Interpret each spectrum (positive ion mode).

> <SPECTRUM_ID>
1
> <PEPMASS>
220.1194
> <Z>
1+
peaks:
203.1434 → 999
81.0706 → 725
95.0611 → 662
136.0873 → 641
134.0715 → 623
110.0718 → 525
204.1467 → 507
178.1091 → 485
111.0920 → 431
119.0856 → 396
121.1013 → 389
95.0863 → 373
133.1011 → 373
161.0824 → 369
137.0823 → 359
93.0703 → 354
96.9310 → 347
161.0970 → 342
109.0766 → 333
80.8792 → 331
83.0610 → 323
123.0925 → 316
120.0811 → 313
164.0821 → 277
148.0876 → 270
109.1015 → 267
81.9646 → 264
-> Ion formula C10H14N5O+; adduct and structure open. This ion alone may not settle the call. Observed at 900 s. CE 55.
Assigned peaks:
  178.1091 C8H12N5+ loss of C2H2O
  164.0821 C8H10N3O+ loss of C2H4N2
  161.0824 C8H9N4+ loss of C2H5NO
  148.0876 C8H10N3+ loss of C2H4N2O
  137.0823 C6H9N4+ loss of C4H5NO
  136.0873 C7H10N3+ loss of C3H4N2O
  134.0715 C7H8N3+ loss of C3H6N2O
  123.0925 C7H11N2+ loss of C3H3N3O
  120.0811 C8H10N+
  111.0920 C6H11N2+
  110.0718 C5H8N3+
  109.0766 C6H9N2+
  95.0863 C7H11+
  95.0611 C5H7N2+
  93.0703 C7H9+
  83.0610 C4H7N2+
  81.0706 C6H9+

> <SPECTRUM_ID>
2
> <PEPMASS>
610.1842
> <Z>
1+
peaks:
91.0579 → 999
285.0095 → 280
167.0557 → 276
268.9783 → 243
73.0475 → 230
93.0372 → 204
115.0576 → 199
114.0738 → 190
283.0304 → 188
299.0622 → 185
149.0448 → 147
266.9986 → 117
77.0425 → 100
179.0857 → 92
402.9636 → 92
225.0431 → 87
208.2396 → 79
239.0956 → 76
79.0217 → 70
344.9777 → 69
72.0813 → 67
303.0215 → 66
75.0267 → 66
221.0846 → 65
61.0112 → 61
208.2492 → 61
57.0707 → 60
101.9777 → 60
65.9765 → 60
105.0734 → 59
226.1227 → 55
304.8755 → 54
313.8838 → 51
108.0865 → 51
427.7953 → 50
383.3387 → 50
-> Small ions: 149.0448 C5H9O5+, 72.0813 C4H10N+. No confident formula. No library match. Observed at 901 s. CE 55.

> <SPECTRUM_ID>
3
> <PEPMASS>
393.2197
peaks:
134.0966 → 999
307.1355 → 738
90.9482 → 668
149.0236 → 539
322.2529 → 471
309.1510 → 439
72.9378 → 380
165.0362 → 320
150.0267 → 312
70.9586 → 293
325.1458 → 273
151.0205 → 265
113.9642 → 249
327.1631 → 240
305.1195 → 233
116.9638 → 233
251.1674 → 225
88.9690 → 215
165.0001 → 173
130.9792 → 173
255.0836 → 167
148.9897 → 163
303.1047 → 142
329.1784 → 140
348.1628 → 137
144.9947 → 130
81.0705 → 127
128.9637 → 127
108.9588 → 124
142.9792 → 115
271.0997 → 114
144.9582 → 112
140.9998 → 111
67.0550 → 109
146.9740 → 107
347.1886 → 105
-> Neutral losses: C2H7N to 348.1628. Small ions: 149.0236 C8H5O3+, 134.0966 C9H12N+, 81.0705 C6H9+. No confident formula. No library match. Observed at 903 s. CE 55.

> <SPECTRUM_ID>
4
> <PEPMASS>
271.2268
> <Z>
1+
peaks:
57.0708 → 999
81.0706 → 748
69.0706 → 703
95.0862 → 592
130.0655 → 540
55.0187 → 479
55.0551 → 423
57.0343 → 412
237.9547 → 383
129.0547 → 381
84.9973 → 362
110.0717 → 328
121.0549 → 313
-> Tentative composition C16H31O3+. Observed at 896 s. CE 55.
Possible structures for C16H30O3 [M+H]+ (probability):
  methyl 5-oxopentadecanoate, CCCCCCCCCCC(=O)CCCC(=O)OC, p=0.13
  methyl 4-oxopentadecanoate, CCCCCCCCCCCC(=O)CCC(=O)OC, p=0.05
  oxiran-2-ylmethyl tridecanoate, CCCCCCCCCCCCC(=O)OCC1CO1, p=0.03
  other, p=0.79
Assigned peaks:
  129.0547 C6H9O3+
  95.0862 C7H11+
  81.0706 C6H9+
  69.0706 C5H9+
  57.0708 C4H9+
  57.0343 C3H5O+
  55.0551 C4H7+
  55.0187 C3H3O+

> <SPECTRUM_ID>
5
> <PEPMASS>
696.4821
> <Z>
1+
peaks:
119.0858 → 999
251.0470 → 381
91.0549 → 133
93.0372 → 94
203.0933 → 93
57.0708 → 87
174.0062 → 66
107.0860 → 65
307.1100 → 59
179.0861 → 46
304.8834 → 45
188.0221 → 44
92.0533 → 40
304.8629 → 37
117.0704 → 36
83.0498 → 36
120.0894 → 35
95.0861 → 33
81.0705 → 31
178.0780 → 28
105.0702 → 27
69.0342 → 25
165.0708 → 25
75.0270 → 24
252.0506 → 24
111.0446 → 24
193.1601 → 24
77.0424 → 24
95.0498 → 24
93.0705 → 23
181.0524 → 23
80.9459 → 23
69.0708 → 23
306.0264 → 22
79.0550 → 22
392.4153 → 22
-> Small ions: 119.0858 C9H11+, 107.0860 C8H11+, 91.0549 C7H7+. No confident formula. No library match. The spectrum may be mixed. Observed at 895 s. CE 55.

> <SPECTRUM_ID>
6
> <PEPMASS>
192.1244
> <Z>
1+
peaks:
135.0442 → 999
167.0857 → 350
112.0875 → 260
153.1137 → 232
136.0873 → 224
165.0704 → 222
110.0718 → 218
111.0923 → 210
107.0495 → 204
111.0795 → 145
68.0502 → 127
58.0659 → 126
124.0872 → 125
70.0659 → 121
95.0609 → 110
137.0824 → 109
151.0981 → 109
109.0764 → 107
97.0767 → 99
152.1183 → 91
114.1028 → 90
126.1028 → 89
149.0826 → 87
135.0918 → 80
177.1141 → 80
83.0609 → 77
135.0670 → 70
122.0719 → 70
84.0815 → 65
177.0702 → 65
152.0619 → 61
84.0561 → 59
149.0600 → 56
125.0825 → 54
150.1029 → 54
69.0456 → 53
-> Likely formula C9H13N5 ([M+H]+, ion C9H14N5+). A better scan would help confirm this. Observed at 920 s. CE 55.
Assigned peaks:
  153.1137 C7H13N4+ loss of C2HN
  152.1183 C8H14N3+ loss of CN2
  151.0981 C7H11N4+ loss of C2H3N
  150.1029 C8H12N3+ loss of CH2N2
  149.0826 C7H9N4+ loss of C2H5N
  137.0824 C6H9N4+ loss of C3H5N
  136.0873 C7H10N3+ loss of C2H4N2
  135.0918 C8H11N2+ loss of CH3N3
  135.0670 C6H7N4+ loss of C3H7N
  126.1028 C6H12N3+ loss of C3H2N2
  125.0825 C5H9N4+ loss of C4H5N
  124.0872 C6H10N3+ loss of C3H4N2
  122.0719 C6H8N3+ loss of C3H6N2
  114.1028 C5H12N3+ loss of C4H2N2
  112.0875 C5H10N3+ loss of C4H4N2
  111.0923 C6H11N2+ loss of C3H3N3
  110.0718 C5H8N3+ loss of C4H6N2
  109.0764 C6H9N2+ loss of C3H5N3
  97.0767 C5H9N2+ loss of C4H5N3
  95.0609 C5H7N2+ loss of C4H7N3
  84.0815 C5H10N+
  84.0561 C3H6N3+
  83.0609 C4H7N2+
  70.0659 C4H8N+
  69.0456 C3H5N2+
  68.0502 C4H6N+
  58.0659 C3H8N+

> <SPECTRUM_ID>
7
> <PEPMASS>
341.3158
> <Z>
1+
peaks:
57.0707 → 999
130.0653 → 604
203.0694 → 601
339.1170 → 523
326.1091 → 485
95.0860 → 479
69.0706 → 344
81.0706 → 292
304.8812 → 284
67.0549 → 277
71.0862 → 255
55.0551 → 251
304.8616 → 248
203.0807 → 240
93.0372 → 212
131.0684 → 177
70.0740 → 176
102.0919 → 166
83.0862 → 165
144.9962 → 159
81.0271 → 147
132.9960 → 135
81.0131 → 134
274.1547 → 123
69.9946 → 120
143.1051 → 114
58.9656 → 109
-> Small ions: 130.0653 C9H8N+, 102.0919 C5H12NO+, 95.0860 C7H11+, 83.0862 C6H11+, 81.0706 C6H9+, 71.0862 C5H11+, 69.0706 C5H9+, 67.0549 C5H7+. No confident formula. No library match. Observed at 907 s. CE 55.

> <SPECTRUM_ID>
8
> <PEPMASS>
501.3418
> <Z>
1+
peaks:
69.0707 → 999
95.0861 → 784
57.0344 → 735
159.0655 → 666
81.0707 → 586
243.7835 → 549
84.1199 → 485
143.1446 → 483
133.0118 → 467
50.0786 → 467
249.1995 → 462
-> Tentative composition C27H49O8+. This ion alone may not settle the call. Observed at 918 s. CE 55.
Assigned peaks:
  159.0655 C7H11O4+
  95.0861 C7H11+
  81.0707 C6H9+
  69.0707 C5H9+
  57.0344 C3H5O+

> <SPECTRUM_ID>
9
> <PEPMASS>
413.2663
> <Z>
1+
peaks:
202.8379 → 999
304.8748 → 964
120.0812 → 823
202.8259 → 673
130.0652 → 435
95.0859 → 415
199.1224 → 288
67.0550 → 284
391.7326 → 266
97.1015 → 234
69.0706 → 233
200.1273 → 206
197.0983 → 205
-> Small ions: 130.0652 C9H8N+, 120.0812 C8H10N+, 97.1015 C7H13+, 95.0859 C7H11+. No confident formula. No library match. Observed at 903 s. CE 55.

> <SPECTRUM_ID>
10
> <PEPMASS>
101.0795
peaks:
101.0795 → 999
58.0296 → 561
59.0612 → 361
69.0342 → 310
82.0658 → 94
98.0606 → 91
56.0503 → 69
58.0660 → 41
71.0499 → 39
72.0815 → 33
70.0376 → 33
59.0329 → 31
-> No confident formula. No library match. The spectrum may be mixed. Observed at 918 s. CE 55.

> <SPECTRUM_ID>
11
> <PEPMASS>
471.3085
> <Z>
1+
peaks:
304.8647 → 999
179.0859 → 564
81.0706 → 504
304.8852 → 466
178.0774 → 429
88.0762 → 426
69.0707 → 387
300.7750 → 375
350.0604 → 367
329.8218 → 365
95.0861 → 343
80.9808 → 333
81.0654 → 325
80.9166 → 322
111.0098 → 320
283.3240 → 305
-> Tentative composition C24H48KO6+. This ion alone may not settle the call. Some main peaks are unassigned, so the spectrum may be mixed. Observed at 894 s. CE 55.

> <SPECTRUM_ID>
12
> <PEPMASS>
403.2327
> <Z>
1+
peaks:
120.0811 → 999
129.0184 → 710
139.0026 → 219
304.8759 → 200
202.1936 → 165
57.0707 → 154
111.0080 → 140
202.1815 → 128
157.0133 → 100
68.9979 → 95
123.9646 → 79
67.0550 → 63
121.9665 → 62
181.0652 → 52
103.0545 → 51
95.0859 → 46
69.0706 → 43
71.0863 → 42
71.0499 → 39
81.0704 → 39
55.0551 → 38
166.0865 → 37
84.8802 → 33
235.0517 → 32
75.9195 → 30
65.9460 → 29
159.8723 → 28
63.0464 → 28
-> Small ions: 129.0184 C5H5O4+, 120.0811 C8H10N+, 111.0080 C5H3O3+, 103.0545 C8H7+. No confident formula. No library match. Observed at 899 s. CE 55.

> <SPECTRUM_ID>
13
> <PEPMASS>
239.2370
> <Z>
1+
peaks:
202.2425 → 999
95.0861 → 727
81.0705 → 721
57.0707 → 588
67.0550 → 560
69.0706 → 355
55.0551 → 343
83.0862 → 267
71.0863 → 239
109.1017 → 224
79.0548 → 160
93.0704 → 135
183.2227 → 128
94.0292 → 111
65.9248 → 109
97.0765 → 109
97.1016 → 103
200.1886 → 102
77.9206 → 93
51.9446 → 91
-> Ion formula C16H31O+; adduct and structure open. Likely class: Fatty Acyls. Observed at 897 s. CE 55.
Assigned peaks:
  109.1017 C8H13+
  97.1016 C7H13+
  95.0861 C7H11+
  93.0704 C7H9+
  83.0862 C6H11+
  81.0705 C6H9+
  79.0548 C6H7+
  71.0863 C5H11+
  69.0706 C5H9+
  67.0550 C5H7+
  57.0707 C4H9+
  55.0551 C4H7+

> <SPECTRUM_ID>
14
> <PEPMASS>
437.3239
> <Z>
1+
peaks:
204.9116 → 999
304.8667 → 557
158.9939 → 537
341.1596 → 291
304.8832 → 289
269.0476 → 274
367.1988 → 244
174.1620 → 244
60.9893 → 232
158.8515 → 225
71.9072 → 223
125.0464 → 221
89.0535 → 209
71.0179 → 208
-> Ion formula C24H46NaO5+; adduct and structure open. This ion alone may not settle the call. Some main peaks are unassigned, so the spectrum may be mixed. Observed at 893 s. CE 55.

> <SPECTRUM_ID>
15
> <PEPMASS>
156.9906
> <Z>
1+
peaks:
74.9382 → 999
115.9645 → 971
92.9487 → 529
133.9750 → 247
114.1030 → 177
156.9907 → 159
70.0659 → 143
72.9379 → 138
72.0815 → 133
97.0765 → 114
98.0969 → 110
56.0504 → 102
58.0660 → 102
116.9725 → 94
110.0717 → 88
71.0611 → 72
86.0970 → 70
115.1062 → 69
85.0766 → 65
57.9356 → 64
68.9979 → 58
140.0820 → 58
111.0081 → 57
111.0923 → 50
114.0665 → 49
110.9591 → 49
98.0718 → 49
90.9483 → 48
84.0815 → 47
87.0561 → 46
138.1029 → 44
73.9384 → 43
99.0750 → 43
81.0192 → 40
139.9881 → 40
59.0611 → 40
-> No confident formula. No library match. Observed at 914 s. CE 55.

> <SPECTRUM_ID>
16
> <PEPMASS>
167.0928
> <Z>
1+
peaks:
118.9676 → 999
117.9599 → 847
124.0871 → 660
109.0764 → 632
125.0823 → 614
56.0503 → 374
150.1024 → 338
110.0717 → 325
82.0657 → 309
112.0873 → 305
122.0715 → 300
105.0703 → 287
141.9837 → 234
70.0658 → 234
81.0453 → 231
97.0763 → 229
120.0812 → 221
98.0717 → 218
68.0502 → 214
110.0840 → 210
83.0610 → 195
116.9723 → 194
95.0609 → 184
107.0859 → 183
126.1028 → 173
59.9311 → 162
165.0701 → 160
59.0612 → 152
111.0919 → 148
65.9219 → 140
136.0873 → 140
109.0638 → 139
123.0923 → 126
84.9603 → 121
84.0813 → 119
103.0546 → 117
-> Tentative composition C7H11N4O+. The call may need more than this one scan. The spectrum may be mixed. Observed at 911 s. CE 55.
Assigned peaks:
  125.0823 C5H9N4+ loss of C2H2O
  124.0871 C6H10N3+ loss of HNCO
  122.0715 C6H8N3+ loss of CH3NO
  112.0873 C5H10N3+ loss of C2HNO
  111.0919 C6H11N2+ loss of CN2O
  110.0717 C5H8N3+ loss of C2H3NO
  109.0764 C6H9N2+ loss of CH2N2O
  109.0638 C5H7N3+•
  98.0717 C4H8N3+ loss of C3H3NO
  97.0763 C5H9N2+ loss of C2H2N2O
  95.0609 C5H7N2+ loss of C2H4N2O
  84.0813 C5H10N+ loss of C2HN3O
  83.0610 C4H7N2+ loss of C3H4N2O
  82.0657 C5H8N+ loss of C2H3N3O
  81.0453 C4H5N2+ loss of C3H6N2O
  70.0658 C4H8N+ loss of C3H3N3O
  68.0502 C4H6N+ loss of C3H5N3O
  59.0612 C2H7N2+
  56.0503 C3H6N+

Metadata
Sample origin: Bacteroides thetaiotaomicron
Mass spectrometer: Thermo Q-Exactive HF
Run details: time: 24 h; material: microbial cells; method: Fmoc-derivatization-LC-HRMS; treatment: 13C-labelled inulin tracer; strain: ATCC 29148; sample source: Bacteroides thetaiotaomicron cells
Data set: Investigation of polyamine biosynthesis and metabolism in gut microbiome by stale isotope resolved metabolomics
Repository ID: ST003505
